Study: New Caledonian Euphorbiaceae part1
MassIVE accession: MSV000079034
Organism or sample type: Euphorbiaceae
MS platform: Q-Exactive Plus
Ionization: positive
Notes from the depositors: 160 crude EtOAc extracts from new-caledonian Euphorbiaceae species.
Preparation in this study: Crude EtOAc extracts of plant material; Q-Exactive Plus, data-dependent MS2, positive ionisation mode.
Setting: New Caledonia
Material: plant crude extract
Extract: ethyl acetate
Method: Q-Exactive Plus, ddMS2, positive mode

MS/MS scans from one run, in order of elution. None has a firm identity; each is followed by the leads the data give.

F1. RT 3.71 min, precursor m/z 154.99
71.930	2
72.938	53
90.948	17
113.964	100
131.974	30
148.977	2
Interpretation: Likely inorganic or metal-containing ion.

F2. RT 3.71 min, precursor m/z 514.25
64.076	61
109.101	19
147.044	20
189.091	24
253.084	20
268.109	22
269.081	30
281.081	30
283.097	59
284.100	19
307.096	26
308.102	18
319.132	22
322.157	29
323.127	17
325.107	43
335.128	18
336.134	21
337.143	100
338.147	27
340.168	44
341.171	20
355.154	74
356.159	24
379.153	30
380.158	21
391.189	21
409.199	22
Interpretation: Ion formula probably C29H37O8+. What was isolated is the M+1 isotope of that ion.

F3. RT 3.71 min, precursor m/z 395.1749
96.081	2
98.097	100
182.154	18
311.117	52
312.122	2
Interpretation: By mass alone: 98.097 C6H12N+. Formula: undetermined. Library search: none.
